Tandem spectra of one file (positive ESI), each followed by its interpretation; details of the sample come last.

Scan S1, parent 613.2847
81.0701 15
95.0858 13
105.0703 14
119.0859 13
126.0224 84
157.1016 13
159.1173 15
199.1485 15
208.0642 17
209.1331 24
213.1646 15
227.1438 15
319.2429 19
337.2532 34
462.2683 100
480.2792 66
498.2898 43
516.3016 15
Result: Tentatively 3-Sulfocholyltaurine, CC(CCC(=O)NCCS(=O)(=O)O)C1CCC2C3C(O)CC4CC(OS(=O)(=O)O)CCC4(C)C3CC(O)C12C or a related isomer (C26H45NO10S2, [M+NH4]+). Likely class: Steroids and steroid derivatives. Retention 414 s.
Assigned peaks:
- 81.0701 C6H9+
- 95.0858 C7H11+
- 105.0703 C8H9+
- 119.0859 C9H11+
- 126.0224 C2H8NO3S+
- 157.1016 C12H13+
- 159.1173 C12H15+
- 199.1485 C15H19+
- 208.0642 C7H14NO4S+
- 213.1646 C16H21+
- 227.1438 C16H19O+
- 498.2898 C23H48NO6S2+
- 516.3016 C26H46NO7S+ (loss of H3NO3S)
Possible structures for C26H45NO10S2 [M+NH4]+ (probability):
- 26% 3-Sulfocholyltaurine, CC(CCC(=O)NCCS(=O)(=O)O)C1CCC2C3C(O)CC4CC(OS(=O)(=O)O)CCC4(C)C3CC(O)C12C
- 16% CC(CCC(=O)NCCS(=O)(=O)O)C1CCC2C3C(OS(=O)(=O)O)CC4CC(O)CCC4(C)C3CC(O)C12C
- 58% not listed

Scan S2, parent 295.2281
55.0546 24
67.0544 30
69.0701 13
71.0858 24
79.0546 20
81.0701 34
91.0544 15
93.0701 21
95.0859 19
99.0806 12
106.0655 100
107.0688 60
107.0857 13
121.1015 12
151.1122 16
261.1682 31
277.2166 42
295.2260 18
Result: The ion is C18H31O3+. Retention 412 s.
Assigned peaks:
- 55.0546 C4H7+
- 67.0544 C5H7+
- 69.0701 C5H9+
- 71.0858 C5H11+
- 79.0546 C6H7+
- 81.0701 C6H9+
- 91.0544 C7H7+
- 93.0701 C7H9+
- 95.0859 C7H11+
- 99.0806 C6H11O+
- 107.0857 C8H11+
- 121.1015 C9H13+
- 151.1122 C10H15O+
- 277.2166 C18H29O2+ (loss of H2O)
- 295.2260 C18H31O3+ precursor

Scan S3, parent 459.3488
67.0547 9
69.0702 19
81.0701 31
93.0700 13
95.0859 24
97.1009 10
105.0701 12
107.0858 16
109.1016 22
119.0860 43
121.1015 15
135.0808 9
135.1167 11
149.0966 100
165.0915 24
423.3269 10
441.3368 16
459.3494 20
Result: The ion is C29H47O4+. Likely class: Prenol lipids. This scan alone may not settle the call. Retention 413 s.
Assigned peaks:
- 67.0547 C5H7+
- 69.0702 C5H9+
- 81.0701 C6H9+
- 93.0700 C7H9+
- 95.0859 C7H11+
- 97.1009 C7H13+
- 105.0701 C8H9+
- 107.0858 C8H11+
- 109.1016 C8H13+
- 119.0860 C9H11+
- 121.1015 C9H13+
- 135.0808 C9H11O+
- 135.1167 C10H15+
- 149.0966 C10H13O+
- 165.0915 C10H13O2+
- 423.3269 C29H43O2+ (loss of 2 H2O)
- 441.3368 C29H45O3+ (loss of H2O)
- 459.3494 C29H47O4+ precursor
Possible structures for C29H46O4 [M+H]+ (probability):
- 8% CC(=CCCC(C)CCCC(C)CCCC1(C)CCc2c(C)c(O)c(C)c(C)c2O1)C(=O)O (in silico)
- 5% Cc1c(C)c2c(c(C=O)c1O)CCC(C)(C(=O)CCC(C)CCCC(C)CCCC(C)C)O2
- 87% not listed

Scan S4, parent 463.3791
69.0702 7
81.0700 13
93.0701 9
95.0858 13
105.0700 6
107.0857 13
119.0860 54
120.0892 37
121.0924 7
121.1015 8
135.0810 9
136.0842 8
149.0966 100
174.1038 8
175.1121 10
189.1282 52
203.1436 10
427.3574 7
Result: Likely formula C29H50O4 ([M+H]+, ion C29H51O4+). Likely class: Prenol lipids. This scan alone may not settle the call. Retention 404 s.
Assigned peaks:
- 69.0702 C5H9+
- 81.0700 C6H9+
- 93.0701 C7H9+
- 95.0858 C7H11+
- 105.0700 C8H9+
- 107.0857 C8H11+
- 119.0860 C9H11+
- 121.1015 C9H13+
- 135.0810 C9H11O+
- 149.0966 C10H13O+
- 175.1121 C12H15O+
- 189.1282 C13H17O+
- 203.1436 C14H19O+
- 427.3574 C29H47O2+ (loss of 2 H2O)
Possible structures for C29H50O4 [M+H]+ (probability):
- 4% CC1=C(C)C(=O)C(CCC(C)(O)CCCC(C)CCCC(C)CCCC(C)CO)=C(C)C1=O
- 3% Cc1c(C)c2c(c(C)c1O)CCC(C)(CCCC(C)CC(O)CC(C)CCCC(C)(C)O)O2
- 3% Cc1cc(C)c2c(c1C)OC(C)(CCCC(C)CCCC(C)(O)CCC(O)C(C)(C)O)CC2 (in silico)
- 3% Cc1c(C)c2c(c(C)c1O)CCC(C)(CCCC(C)CCCC(C)(O)CCCC(C)(C)O)O2
- 87% not listed

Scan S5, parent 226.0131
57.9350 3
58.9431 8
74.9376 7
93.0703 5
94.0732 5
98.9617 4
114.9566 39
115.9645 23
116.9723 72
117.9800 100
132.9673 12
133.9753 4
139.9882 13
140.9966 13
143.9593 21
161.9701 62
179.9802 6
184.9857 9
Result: Reads as inorganic or metal-containing ion. Retention 413 s.

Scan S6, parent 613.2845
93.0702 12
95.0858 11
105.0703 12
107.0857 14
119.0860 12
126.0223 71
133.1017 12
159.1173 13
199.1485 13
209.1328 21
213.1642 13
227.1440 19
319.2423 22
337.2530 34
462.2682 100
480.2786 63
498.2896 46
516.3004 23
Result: Tentatively 3-Sulfocholyltaurine, CC(CCC(=O)NCCS(=O)(=O)O)C1CCC2C3C(O)CC4CC(OS(=O)(=O)O)CCC4(C)C3CC(O)C12C or a related isomer (C26H45NO10S2, [M+NH4]+). Likely class: Steroids and steroid derivatives. Retention 417 s.
Assigned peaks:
- 93.0702 C7H9+
- 95.0858 C7H11+
- 105.0703 C8H9+
- 107.0857 C8H11+
- 119.0860 C9H11+
- 126.0223 C2H8NO3S+
- 133.1017 C10H13+
- 159.1173 C12H15+
- 199.1485 C15H19+
- 213.1642 C16H21+
- 227.1440 C16H19O+
- 498.2896 C23H48NO6S2+
- 516.3004 C26H46NO7S+ (loss of H3NO3S)
Possible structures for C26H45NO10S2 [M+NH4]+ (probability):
- 26% 3-Sulfocholyltaurine, CC(CCC(=O)NCCS(=O)(=O)O)C1CCC2C3C(O)CC4CC(OS(=O)(=O)O)CCC4(C)C3CC(O)C12C
- 16% CC(CCC(=O)NCCS(=O)(=O)O)C1CCC2C3C(OS(=O)(=O)O)CC4CC(O)CCC4(C)C3CC(O)C12C
- 58% not listed

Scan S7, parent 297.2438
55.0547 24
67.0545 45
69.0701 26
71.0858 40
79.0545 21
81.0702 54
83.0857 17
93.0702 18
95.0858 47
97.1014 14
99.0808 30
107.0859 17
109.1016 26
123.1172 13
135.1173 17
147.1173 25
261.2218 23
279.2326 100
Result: The ion is C18H33O3+. This scan alone may not settle the call. Retention 404 s.
Assigned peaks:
- 55.0547 C4H7+
- 67.0545 C5H7+
- 69.0701 C5H9+
- 71.0858 C5H11+
- 79.0545 C6H7+
- 81.0702 C6H9+
- 83.0857 C6H11+
- 93.0702 C7H9+
- 95.0858 C7H11+
- 97.1014 C7H13+
- 99.0808 C6H11O+
- 107.0859 C8H11+
- 109.1016 C8H13+
- 123.1172 C9H15+
- 135.1173 C10H15+
- 147.1173 C11H15+
- 261.2218 C18H29O+ (loss of 2 H2O)
- 279.2326 C18H31O2+ (loss of H2O)

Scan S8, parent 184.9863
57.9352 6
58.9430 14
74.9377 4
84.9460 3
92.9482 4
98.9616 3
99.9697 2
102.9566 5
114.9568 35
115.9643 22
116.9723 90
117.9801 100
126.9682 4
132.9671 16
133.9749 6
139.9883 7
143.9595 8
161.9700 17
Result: Reads as inorganic or metal-containing ion. Retention 413 s.

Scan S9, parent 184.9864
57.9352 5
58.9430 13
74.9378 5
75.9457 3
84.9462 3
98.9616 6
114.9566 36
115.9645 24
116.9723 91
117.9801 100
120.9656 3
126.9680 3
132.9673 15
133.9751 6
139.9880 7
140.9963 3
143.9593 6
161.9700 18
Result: Reads as inorganic or metal-containing ion. Retention 417 s.

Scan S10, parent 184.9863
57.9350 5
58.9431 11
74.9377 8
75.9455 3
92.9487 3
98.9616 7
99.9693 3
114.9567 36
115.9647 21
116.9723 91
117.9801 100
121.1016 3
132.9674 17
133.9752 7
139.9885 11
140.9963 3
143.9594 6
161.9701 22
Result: Reads as inorganic or metal-containing ion. Retention 409 s.

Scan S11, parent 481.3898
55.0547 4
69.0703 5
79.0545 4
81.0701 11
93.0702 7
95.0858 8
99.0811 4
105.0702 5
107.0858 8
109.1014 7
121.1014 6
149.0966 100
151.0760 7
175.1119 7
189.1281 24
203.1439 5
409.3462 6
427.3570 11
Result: Likely formula C29H52O5 ([M+H]+, ion C29H53O5+). Retention 407 s.
Assigned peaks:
- 55.0547 C4H7+
- 69.0703 C5H9+
- 79.0545 C6H7+
- 81.0701 C6H9+
- 93.0702 C7H9+
- 95.0858 C7H11+
- 99.0811 C6H11O+
- 105.0702 C8H9+
- 107.0858 C8H11+
- 109.1014 C8H13+
- 121.1014 C9H13+
- 149.0966 C10H13O+
- 151.0760 C9H11O2+
- 175.1119 C12H15O+
- 189.1281 C13H17O+
- 203.1439 C14H19O+
- 409.3462 C29H45O+ (loss of H8O4)
- 427.3570 C29H47O2+ (loss of 3 H2O)

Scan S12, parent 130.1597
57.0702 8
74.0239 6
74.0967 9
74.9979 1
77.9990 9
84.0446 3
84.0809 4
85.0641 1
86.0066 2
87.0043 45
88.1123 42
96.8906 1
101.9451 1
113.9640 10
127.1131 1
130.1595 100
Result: The ion is C8H20N+. Retention 417 s.

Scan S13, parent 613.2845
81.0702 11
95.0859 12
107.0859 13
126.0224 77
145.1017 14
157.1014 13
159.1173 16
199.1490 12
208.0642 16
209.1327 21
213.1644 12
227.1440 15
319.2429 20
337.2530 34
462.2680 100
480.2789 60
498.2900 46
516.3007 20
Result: Tentatively 3-Sulfocholyltaurine, CC(CCC(=O)NCCS(=O)(=O)O)C1CCC2C3C(O)CC4CC(OS(=O)(=O)O)CCC4(C)C3CC(O)C12C or a related isomer (C26H45NO10S2, [M+NH4]+). Likely class: Steroids and steroid derivatives. Retention 411 s.
Assigned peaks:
- 81.0702 C6H9+
- 95.0859 C7H11+
- 107.0859 C8H11+
- 126.0224 C2H8NO3S+
- 145.1017 C11H13+
- 157.1014 C12H13+
- 159.1173 C12H15+
- 199.1490 C15H19+
- 208.0642 C7H14NO4S+
- 213.1644 C16H21+
- 227.1440 C16H19O+
- 498.2900 C23H48NO6S2+
- 516.3007 C26H46NO7S+ (loss of H3NO3S)
Possible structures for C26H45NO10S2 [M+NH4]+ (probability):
- 26% 3-Sulfocholyltaurine, CC(CCC(=O)NCCS(=O)(=O)O)C1CCC2C3C(O)CC4CC(OS(=O)(=O)O)CCC4(C)C3CC(O)C12C
- 16% CC(CCC(=O)NCCS(=O)(=O)O)C1CCC2C3C(OS(=O)(=O)O)CC4CC(O)CCC4(C)C3CC(O)C12C
- 58% not listed

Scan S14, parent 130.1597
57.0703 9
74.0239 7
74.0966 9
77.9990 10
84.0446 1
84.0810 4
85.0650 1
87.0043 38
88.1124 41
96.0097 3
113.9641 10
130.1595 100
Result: The ion is C8H20N+. Retention 414 s.

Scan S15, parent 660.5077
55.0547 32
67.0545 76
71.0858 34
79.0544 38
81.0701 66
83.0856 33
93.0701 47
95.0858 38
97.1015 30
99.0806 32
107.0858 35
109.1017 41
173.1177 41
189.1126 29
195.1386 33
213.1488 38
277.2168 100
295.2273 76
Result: Low-mass fragments fit 109.1017 C8H13+, 107.0858 C8H11+, 97.1015 C7H13+, 95.0858 C7H11+, 93.0701 C7H9+, 83.0856 C6H11+, 81.0701 C6H9+, 79.0544 C6H7+, 71.0858 C5H11+, 67.0545 C5H7+, 55.0547 C4H7+. Candidate ion formulas, none certain: C36H70NO9+ (score 0.24, explains 100%). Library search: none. Retention 418 s.

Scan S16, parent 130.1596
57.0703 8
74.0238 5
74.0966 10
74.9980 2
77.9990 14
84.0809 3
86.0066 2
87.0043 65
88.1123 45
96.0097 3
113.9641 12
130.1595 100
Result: The ion is C8H20N+. Retention 406 s.

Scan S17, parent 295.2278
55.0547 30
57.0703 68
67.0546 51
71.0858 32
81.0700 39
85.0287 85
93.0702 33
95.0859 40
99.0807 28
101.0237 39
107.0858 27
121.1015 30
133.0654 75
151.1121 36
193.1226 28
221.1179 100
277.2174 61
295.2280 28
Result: The ion is C18H31O3+. Retention 404 s.
Assigned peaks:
- 55.0547 C4H7+
- 57.0703 C4H9+
- 67.0546 C5H7+
- 71.0858 C5H11+
- 81.0700 C6H9+
- 85.0287 C4H5O2+
- 93.0702 C7H9+
- 95.0859 C7H11+
- 99.0807 C6H11O+
- 101.0237 C4H5O3+
- 107.0858 C8H11+
- 121.1015 C9H13+
- 133.0654 C9H9O+
- 151.1121 C10H15O+
- 193.1226 C12H17O2+
- 277.2174 C18H29O2+ (loss of H2O)
- 295.2280 C18H31O3+ precursor

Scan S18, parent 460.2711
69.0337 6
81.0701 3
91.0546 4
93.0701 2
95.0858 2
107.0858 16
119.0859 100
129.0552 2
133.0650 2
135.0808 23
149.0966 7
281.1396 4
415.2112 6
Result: Best ion formula, uncertain: C26H38NO6+. This scan alone may not settle the call. Retention 410 s.
Assigned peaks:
- 69.0337 C4H5O+
- 91.0546 C7H7+
- 107.0858 C8H11+
- 119.0859 C9H11+
- 135.0808 C9H11O+
- 149.0966 C10H13O+
- 415.2112 C24H31O6+ (loss of C2H7N)

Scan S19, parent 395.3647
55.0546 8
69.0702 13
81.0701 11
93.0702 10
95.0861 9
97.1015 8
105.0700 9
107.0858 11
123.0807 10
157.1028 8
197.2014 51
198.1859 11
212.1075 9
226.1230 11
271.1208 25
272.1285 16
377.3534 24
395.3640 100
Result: The ion is C24H47N2O2+. This scan alone may not settle the call. Retention 415 s.
Assigned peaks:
- 55.0546 C4H7+
- 69.0702 C5H9+
- 81.0701 C6H9+
- 93.0702 C7H9+
- 95.0861 C7H11+
- 97.1015 C7H13+
- 105.0700 C8H9+
- 107.0858 C8H11+
- 123.0807 C8H11O+
- 157.1028 C12H13+
- 197.2014 C12H25N2+
- 198.1859 C12H24NO+
- 377.3534 C24H45N2O+ (loss of H2O)
- 395.3640 C24H47N2O2+ precursor
Possible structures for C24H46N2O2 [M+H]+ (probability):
- 13% 1,14-diazacyclohexacosane-2,15-dione, O=C1CCCCCCCCCCCNC(=O)CCCCCCCCCCCN1
- 87% not listed

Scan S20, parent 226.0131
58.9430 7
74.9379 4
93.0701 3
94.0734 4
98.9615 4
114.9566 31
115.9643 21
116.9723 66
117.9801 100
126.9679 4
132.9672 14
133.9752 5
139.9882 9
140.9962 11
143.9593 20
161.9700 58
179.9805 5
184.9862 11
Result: Reads as inorganic or metal-containing ion. Retention 417 s.

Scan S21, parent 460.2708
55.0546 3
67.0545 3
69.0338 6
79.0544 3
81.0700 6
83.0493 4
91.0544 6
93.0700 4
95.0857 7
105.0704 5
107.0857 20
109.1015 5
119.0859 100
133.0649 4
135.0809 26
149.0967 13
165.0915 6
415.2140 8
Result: Best ion formula, uncertain: C26H38NO6+. This scan alone may not settle the call. Retention 416 s.
Assigned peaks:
- 69.0338 C4H5O+
- 81.0700 C6H9+
- 83.0493 C5H7O+
- 91.0544 C7H7+
- 95.0857 C7H11+
- 105.0704 C8H9+
- 107.0857 C8H11+
- 109.1015 C8H13+
- 119.0859 C9H11+
- 135.0809 C9H11O+
- 149.0967 C10H13O+
- 165.0915 C10H13O2+
- 415.2140 C24H31O6+ (loss of C2H7N)

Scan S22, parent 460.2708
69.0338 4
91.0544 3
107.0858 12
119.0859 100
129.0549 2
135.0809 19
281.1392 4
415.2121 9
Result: Best ion formula, uncertain: C26H38NO6+. This scan alone may not settle the call. Retention 406 s.
Assigned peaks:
- 69.0338 C4H5O+
- 107.0858 C8H11+
- 119.0859 C9H11+
- 135.0809 C9H11O+
- 415.2121 C24H31O6+ (loss of C2H7N)

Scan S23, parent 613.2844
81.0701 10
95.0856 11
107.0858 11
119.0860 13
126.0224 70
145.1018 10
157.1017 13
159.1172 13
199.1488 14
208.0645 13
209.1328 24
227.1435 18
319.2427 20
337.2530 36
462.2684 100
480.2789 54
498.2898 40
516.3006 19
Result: Tentatively 3-Sulfocholyltaurine, CC(CCC(=O)NCCS(=O)(=O)O)C1CCC2C3C(O)CC4CC(OS(=O)(=O)O)CCC4(C)C3CC(O)C12C or a related isomer (C26H45NO10S2, [M+NH4]+). Likely class: Steroids and steroid derivatives. Retention 403 s.
Assigned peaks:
- 81.0701 C6H9+
- 95.0856 C7H11+
- 107.0858 C8H11+
- 119.0860 C9H11+
- 126.0224 C2H8NO3S+
- 145.1018 C11H13+
- 157.1017 C12H13+
- 159.1172 C12H15+
- 199.1488 C15H19+
- 208.0645 C7H14NO4S+
- 227.1435 C16H19O+
- 498.2898 C23H48NO6S2+
- 516.3006 C26H46NO7S+ (loss of H3NO3S)
Possible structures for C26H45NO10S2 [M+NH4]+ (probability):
- 26% 3-Sulfocholyltaurine, CC(CCC(=O)NCCS(=O)(=O)O)C1CCC2C3C(O)CC4CC(OS(=O)(=O)O)CCC4(C)C3CC(O)C12C
- 16% CC(CCC(=O)NCCS(=O)(=O)O)C1CCC2C3C(OS(=O)(=O)O)CC4CC(O)CCC4(C)C3CC(O)C12C
- 58% not listed

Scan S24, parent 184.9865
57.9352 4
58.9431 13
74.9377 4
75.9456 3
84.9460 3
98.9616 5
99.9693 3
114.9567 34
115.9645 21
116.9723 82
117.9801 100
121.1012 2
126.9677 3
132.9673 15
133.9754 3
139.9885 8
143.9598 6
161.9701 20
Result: Reads as inorganic or metal-containing ion. Retention 401 s.

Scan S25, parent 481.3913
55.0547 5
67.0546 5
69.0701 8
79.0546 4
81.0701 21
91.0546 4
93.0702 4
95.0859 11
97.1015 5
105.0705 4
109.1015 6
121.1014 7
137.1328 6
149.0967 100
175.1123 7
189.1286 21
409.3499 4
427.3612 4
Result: Likely formula C29H52O5 ([M+H]+, ion C29H53O5+). Retention 411 s.
Assigned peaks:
- 55.0547 C4H7+
- 67.0546 C5H7+
- 69.0701 C5H9+
- 79.0546 C6H7+
- 81.0701 C6H9+
- 93.0702 C7H9+
- 95.0859 C7H11+
- 97.1015 C7H13+
- 109.1015 C8H13+
- 121.1014 C9H13+
- 137.1328 C10H17+
- 149.0967 C10H13O+
- 175.1123 C12H15O+
- 189.1286 C13H17O+
- 409.3499 C29H45O+ (loss of H8O4)
- 427.3612 C29H47O2+ (loss of 3 H2O)

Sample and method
Sample origin: Mus musculus
MS platform: Q Exactive
Study: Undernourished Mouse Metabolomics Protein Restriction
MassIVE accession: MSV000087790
